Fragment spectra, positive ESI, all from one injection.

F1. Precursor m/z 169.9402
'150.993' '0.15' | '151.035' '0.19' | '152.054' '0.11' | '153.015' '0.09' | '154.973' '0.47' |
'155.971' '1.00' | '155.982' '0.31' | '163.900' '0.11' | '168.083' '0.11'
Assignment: Likely inorganic or metal-containing ion. This scan alone may not settle the call. (p = 0.78). It comes off at 160 s.

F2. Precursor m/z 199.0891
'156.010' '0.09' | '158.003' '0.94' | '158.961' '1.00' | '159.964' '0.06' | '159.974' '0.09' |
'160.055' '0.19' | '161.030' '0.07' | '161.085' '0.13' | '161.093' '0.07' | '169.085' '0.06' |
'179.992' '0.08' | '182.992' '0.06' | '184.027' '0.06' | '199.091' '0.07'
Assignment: Likely iron adduct ion: FeC8H19N2+. (p = 0.61). It comes off at 138 s.

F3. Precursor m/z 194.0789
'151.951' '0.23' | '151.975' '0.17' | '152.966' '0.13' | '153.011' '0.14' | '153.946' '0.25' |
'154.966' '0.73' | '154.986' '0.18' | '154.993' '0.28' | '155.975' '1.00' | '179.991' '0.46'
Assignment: Likely inorganic or metal-containing ion. (p = 0.80). It comes off at 139 s.

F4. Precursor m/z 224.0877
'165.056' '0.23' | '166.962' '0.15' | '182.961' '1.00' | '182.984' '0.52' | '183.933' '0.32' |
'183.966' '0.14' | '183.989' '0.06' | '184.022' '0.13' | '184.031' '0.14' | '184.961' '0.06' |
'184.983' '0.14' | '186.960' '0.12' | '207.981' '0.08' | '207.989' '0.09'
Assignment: Likely inorganic or metal-containing ion. (p = 0.80). It comes off at 144 s.

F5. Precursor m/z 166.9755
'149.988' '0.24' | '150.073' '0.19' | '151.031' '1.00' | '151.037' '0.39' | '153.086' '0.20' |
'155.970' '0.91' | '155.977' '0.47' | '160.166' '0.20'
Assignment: Likely inorganic or metal-containing ion. This scan alone may not settle the call. (p = 0.76). It comes off at 153 s.

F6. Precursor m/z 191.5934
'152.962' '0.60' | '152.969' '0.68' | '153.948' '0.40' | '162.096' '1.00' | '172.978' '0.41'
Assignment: Likely inorganic or metal-containing ion. (p = 0.65). It comes off at 155 s.

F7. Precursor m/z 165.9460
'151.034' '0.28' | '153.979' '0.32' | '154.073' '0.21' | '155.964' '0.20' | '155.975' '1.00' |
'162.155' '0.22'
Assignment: Likely inorganic or metal-containing ion. (p = 0.80). It comes off at 148 s.

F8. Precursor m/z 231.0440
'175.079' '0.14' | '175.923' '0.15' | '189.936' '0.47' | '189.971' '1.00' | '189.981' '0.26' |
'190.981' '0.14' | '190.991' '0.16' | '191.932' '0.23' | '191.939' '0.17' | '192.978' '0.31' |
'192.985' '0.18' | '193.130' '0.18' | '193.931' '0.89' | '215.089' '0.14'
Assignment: Likely inorganic or metal-containing ion. (p = 0.65). It comes off at 151 s.

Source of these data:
Run type: blank
Method: UPLC-QTOF DDA MS/MS, 1 uL injection
Study: Zostera 171106 CDWpeak 150-1200mz
